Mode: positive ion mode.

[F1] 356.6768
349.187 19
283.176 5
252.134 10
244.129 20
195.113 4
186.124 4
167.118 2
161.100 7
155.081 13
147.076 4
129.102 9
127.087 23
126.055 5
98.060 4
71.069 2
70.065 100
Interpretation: Small ions: 155.081 C7H11N2O2+, 129.102 C6H13N2O+, 127.087 C6H11N2O+, 126.055 C6H8NO2+, 70.065 C4H8N+. Possible markers: 70.065 (proline immonium). Formula: undetermined. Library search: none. It comes off at 449 s.

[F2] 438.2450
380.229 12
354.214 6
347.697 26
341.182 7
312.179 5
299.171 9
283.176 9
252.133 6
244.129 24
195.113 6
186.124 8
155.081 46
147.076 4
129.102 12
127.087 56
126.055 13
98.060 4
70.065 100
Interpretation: Small ions: 155.081 C7H11N2O2+, 129.102 C6H13N2O+, 127.087 C6H11N2O+, 126.055 C6H8NO2+, 70.065 C4H8N+. Possible markers: 70.065 (proline immonium). Formula: undetermined. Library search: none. It comes off at 456 s.

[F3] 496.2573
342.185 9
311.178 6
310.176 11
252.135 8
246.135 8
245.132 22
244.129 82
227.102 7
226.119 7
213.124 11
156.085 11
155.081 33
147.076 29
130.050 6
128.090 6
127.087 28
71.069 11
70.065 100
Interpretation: Small ions: 155.081 C7H11N2O2+, 147.076 C5H11N2O3+, 130.050 C5H8NO3+, 127.087 C6H11N2O+, 70.065 C4H8N+. Possible markers: 70.065 (proline immonium). Formula: undetermined. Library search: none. It comes off at 447 s.

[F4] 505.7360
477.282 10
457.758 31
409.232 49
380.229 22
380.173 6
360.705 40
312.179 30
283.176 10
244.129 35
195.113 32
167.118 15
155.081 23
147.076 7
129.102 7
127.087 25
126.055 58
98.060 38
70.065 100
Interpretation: Small ions: 167.118 C9H15N2O+, 155.081 C7H11N2O2+, 147.076 C5H11N2O3+, 129.102 C6H13N2O+, 127.087 C6H11N2O+, 126.055 C6H8NO2+, 98.060 C5H8NO+, 70.065 C4H8N+. Possible markers: 70.065 (proline immonium). Formula: undetermined. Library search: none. It comes off at 446 s.

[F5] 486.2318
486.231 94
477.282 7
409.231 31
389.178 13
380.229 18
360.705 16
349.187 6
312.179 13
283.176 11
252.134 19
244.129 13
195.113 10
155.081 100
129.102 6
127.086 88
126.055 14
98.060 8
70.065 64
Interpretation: [M+Na]+ of C22H33N5O6; a weak lead is NCC(=O)N1CCCC1C(=O)N1CCCC1C(=O)N1CCCC1C(=O)N1CCCC1C(=O)O or something close to it. Likely class: Polypeptides. This ion alone may not settle the call. (p = 0.69). It comes off at 455 s.
Peaks: 70.065 C4H8N+; 98.060 C5H8NO+; 126.055 C6H8NO2+; 127.086 C6H11N2O+; 129.102 C6H13N2O+; 155.081 C7H11N2O2+; 195.113 C10H15N2O2+; 244.129 C10H18N3O4+; 252.134 C12H18N3O3+; 283.176 C13H23N4O3+; 349.187 C17H25N4O4+; 380.229 C18H30N5O4+; 389.178 C17H26N4NaO5+; 409.231 C19H31N5O5+•; 486.231 precursor

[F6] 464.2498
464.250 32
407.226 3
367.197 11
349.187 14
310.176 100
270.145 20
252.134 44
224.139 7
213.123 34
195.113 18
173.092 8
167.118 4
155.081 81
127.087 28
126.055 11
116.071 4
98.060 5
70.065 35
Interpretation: Likely NCC(=O)N1CCCC1C(=O)N1CCCC1C(=O)N1CCCC1C(=O)N1CCCC1C(=O)O or a close isomer (C22H33N5O6, [M+H]+). Likely class: Polypeptides. (p = 0.75). It comes off at 459 s.
Peaks: 70.065 C4H8N+; 98.060 C5H8NO+; 116.071 C5H10NO2+; 126.055 C6H8NO2+; 127.087 C6H11N2O+; 155.081 C7H11N2O2+; 167.118 C9H15N2O+; 173.092 C7H13N2O3+; 195.113 C10H15N2O2+; 213.123 C10H17N2O3+; 224.139 C11H18N3O2+; 252.134 C12H18N3O3+; 270.145 C12H20N3O4+; 310.176 C15H24N3O4+; 349.187 C17H25N4O4+; 367.197 C17H27N4O5+; 464.250 precursor
Possible structures for C22H33N5O6 [M+H]+ (probability): NCC(=O)N1CCCC1C(=O)N1CCCC1C(=O)N1CCCC1C(=O)N1CCCC1C(=O)O, p=0.75; none of these, p=0.25

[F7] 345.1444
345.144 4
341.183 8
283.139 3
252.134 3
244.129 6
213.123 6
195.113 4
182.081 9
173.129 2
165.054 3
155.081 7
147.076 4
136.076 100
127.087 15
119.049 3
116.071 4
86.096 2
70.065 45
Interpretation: [M+H]+ of C18H20N2O5; a weak lead is Tyr-Tyr, NC(Cc1ccc(O)cc1)C(=O)NC(Cc1ccc(O)cc1)C(=O)O or something close to it. Likely class: Carboxylic acids and derivatives. (p = 0.58). It comes off at 477 s.
Peaks: 70.065 C4H8N+; 116.071 C5H10NO2+; 127.087 C6H11N2O+; 136.076 C8H10NO+; 147.076 C5H11N2O3+; 155.081 C7H11N2O2+; 182.081 C9H12NO3+; 213.123 C10H17N2O3+; 345.144 precursor
Possible structures for C18H20N2O5 [M+H]+ (probability): Tyr-Tyr, NC(Cc1ccc(O)cc1)C(=O)NC(Cc1ccc(O)cc1)C(=O)O, p=0.58; none of these, p=0.42

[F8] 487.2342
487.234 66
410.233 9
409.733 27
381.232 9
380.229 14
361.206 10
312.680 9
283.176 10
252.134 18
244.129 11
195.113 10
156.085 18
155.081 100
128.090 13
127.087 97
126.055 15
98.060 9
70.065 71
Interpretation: Small ions: 155.081 C7H11N2O2+, 127.087 C6H11N2O+, 126.055 C6H8NO2+, 98.060 C5H8NO+, 70.065 C4H8N+. Possible markers: 70.065 (proline immonium). Formula: undetermined. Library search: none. It comes off at 449 s.

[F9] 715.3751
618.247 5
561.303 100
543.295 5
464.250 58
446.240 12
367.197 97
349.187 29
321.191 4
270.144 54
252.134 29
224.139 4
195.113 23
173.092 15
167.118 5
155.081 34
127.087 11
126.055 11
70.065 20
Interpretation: Small ions: 173.092 C7H13N2O3+, 155.081 C7H11N2O2+, 127.087 C6H11N2O+, 126.055 C6H8NO2+, 70.065 C4H8N+. Possible markers: 70.065 (proline immonium). Formula: undetermined. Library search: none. It comes off at 465 s.

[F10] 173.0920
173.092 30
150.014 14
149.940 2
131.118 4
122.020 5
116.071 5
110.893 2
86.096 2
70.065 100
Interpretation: [M+H]+ of C7H12N2O3; a weak lead is H-pro-gly-oh, O=C(O)CNC(=O)C1CCCN1 or something close to it. (p = 0.61). It comes off at 467 s.
Peaks: 70.065 C4H8N+; 116.071 C5H10NO2+; 173.092 precursor
Possible structures for C7H12N2O3 [M+H]+ (probability): H-pro-gly-oh, O=C(O)CNC(=O)C1CCCN1, p=0.61; none of these, p=0.39

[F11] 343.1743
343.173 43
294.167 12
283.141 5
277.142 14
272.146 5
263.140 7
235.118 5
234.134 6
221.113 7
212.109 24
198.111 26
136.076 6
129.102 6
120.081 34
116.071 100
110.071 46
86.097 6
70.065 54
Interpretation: Small ions: 136.076 C8H10NO+, 129.102 C6H13N2O+, 120.081 C8H10N+, 116.071 C5H10NO2+, 110.071 C5H8N3+, 86.097 C5H12N+, 70.065 C4H8N+. Possible markers: 120.081 (phenylalanine immonium), 110.071 (histidine immonium), 70.065 (proline immonium). Formula: undetermined. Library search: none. It comes off at 465 s.

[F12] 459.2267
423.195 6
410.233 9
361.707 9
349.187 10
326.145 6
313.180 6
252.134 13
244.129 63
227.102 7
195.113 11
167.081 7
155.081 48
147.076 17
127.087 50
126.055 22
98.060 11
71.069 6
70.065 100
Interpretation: Small ions: 167.081 C8H11N2O2+, 155.081 C7H11N2O2+, 147.076 C5H11N2O3+, 127.087 C6H11N2O+, 126.055 C6H8NO2+, 98.060 C5H8NO+, 70.065 C4H8N+. Possible markers: 70.065 (proline immonium). Candidate ion formulas, none certain: C20H35N4O6S+ (score 0.32, explains 84%). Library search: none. It comes off at 445 s.

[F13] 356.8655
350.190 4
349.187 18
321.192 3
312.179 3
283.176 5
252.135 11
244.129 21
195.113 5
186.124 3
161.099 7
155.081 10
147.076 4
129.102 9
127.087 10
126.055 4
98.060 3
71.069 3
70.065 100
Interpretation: Small ions: 155.081 C7H11N2O2+, 129.102 C6H13N2O+, 127.087 C6H11N2O+, 70.065 C4H8N+. Possible markers: 70.065 (proline immonium). Formula: undetermined. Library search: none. It comes off at 466 s.

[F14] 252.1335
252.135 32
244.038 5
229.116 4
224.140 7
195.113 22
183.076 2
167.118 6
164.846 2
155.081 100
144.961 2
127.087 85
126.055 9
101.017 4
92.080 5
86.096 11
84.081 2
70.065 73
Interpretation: Best ion formula, uncertain: C12H18N3O3+. (p = 0.79). It comes off at 448 s.
Peaks: 70.065 C4H8N+; 86.096 C5H12N+; 126.055 C6H8NO2+; 127.087 C6H11N2O+; 155.081 C7H11N2O2+; 167.118 C9H15N2O+; 195.113 C10H15N2O2+; 224.140 C11H18N3O2+; 252.135 precursor
Possible structures for C12H19N3O4 [M+H-H2O]+ (probability): Gly-Pro-Pro, NCC(=O)N1CCCC1C(=O)N1CCCC1C(=O)O, p=0.30; none of these, p=0.70

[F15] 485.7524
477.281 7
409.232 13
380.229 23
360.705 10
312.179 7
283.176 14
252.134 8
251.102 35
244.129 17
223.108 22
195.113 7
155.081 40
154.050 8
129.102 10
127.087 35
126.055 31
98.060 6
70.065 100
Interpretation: Small ions: 155.081 C7H11N2O2+, 154.050 C7H8NO3+, 129.102 C6H13N2O+, 127.087 C6H11N2O+, 126.055 C6H8NO2+, 98.060 C5H8NO+, 70.065 C4H8N+. Possible markers: 70.065 (proline immonium). Formula: undetermined. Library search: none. It comes off at 469 s.

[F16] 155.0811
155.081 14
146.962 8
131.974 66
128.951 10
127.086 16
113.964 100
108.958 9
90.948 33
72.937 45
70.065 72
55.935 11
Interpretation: Ion formula C7H11N2O2+; adduct and structure open. Much of the strong signal is not assigned to this ion. It comes off at 472 s.

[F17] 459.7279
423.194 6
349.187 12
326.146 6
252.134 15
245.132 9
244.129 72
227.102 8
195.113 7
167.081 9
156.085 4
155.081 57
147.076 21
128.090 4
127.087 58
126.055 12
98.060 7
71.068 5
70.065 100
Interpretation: Small ions: 167.081 C8H11N2O2+, 155.081 C7H11N2O2+, 147.076 C5H11N2O3+, 127.087 C6H11N2O+, 126.055 C6H8NO2+, 98.060 C5H8NO+, 70.065 C4H8N+. Possible markers: 70.065 (proline immonium). Formula: undetermined. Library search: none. It comes off at 444 s.

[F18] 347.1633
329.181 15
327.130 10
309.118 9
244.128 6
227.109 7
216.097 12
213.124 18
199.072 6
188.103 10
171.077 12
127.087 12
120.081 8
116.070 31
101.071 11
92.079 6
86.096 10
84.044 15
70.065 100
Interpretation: Small ions: 171.077 C7H11N2O3+, 127.087 C6H11N2O+, 120.081 C8H10N+, 116.070 C5H10NO2+, 101.071 C4H9N2O+, 86.096 C5H12N+, 84.044 C4H6NO+, 70.065 C4H8N+. Possible markers: 70.065 (proline immonium). Candidate ion formulas, none certain: C15H27N2O5S+ (score 0.42, explains 70%). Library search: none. It comes off at 471 s.

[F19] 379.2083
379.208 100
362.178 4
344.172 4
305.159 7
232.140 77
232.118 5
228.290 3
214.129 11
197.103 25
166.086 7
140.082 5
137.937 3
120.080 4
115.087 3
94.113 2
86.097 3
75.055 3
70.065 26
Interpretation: [M+H]+ of C17H26N6O4; a weak lead is Gly-Arg-Phe, NCC(=O)NC(CCCN=C(N)N)C(=O)NC(Cc1ccccc1)C(=O)O or something close to it. Likely class: Polypeptides. (p = 0.69). It comes off at 474 s.
Peaks: 70.065 C4H8N+; 75.055 C2H7N2O+; 115.087 C5H11N2O+; 120.080 C8H10N+; 140.082 C6H10N3O+; 166.086 C9H12NO2+; 197.103 C8H13N4O2+; 214.129 C8H16N5O2+; 232.118 C11H14N5O+; 232.140 C8H18N5O3+; 344.172 C17H22N5O3+; 379.208 precursor
Possible structures for C17H26N6O4 [M+H]+ (probability): Gly-Arg-Phe, NCC(=O)NC(CCCN=C(N)N)C(=O)NC(Cc1ccccc1)C(=O)O, p=0.69; none of these, p=0.31

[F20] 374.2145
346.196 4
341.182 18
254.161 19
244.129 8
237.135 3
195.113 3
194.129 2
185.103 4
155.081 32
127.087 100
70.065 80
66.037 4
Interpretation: Small ions: 155.081 C7H11N2O2+, 127.087 C6H11N2O+, 70.065 C4H8N+. Possible markers: 70.065 (proline immonium). Candidate ion formulas, none certain: C14H28N7O5+ (score 0.10, explains 88%). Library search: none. It comes off at 442 s.

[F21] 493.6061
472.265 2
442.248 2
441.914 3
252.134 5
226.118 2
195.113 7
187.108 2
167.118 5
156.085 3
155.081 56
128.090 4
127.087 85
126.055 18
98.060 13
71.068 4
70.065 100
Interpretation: Small ions: 167.118 C9H15N2O+, 155.081 C7H11N2O2+, 127.087 C6H11N2O+, 126.055 C6H8NO2+, 98.060 C5H8NO+, 70.065 C4H8N+. Possible markers: 70.065 (proline immonium). Formula: undetermined. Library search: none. It comes off at 451 s.

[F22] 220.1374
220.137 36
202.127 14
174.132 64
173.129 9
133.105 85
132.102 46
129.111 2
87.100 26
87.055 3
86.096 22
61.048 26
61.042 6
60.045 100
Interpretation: Ion formula C9H19N2O4+; adduct and structure open. The selected precursor is its M+1 isotope peak. It comes off at 453 s.

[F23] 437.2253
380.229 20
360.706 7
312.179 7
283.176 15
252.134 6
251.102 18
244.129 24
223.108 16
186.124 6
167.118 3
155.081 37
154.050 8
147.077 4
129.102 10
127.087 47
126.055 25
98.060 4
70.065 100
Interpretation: Small ions: 155.081 C7H11N2O2+, 154.050 C7H8NO3+, 129.102 C6H13N2O+, 127.087 C6H11N2O+, 126.055 C6H8NO2+, 70.065 C4H8N+. Possible markers: 70.065 (proline immonium). Formula: undetermined. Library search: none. It comes off at 454 s.

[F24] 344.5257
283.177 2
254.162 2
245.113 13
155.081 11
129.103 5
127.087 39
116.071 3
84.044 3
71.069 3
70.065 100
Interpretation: Small ions: 127.087 C6H11N2O+, 70.065 C4H8N+. Possible markers: 70.065 (proline immonium). Formula: undetermined. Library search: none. It comes off at 439 s.

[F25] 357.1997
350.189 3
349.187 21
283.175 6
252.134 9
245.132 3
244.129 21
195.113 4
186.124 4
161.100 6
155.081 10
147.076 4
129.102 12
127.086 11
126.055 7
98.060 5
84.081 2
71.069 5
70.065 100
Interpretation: Small ions: 155.081 C7H11N2O2+, 129.102 C6H13N2O+, 127.086 C6H11N2O+, 126.055 C6H8NO2+, 70.065 C4H8N+. Possible markers: 70.065 (proline immonium). Formula: undetermined. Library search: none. It comes off at 464 s.

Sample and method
Sample origin: Homo sapiens
Preparation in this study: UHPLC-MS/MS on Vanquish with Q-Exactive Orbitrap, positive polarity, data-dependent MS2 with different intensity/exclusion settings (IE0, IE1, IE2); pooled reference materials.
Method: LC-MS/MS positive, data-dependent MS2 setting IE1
Material: saliva
Study: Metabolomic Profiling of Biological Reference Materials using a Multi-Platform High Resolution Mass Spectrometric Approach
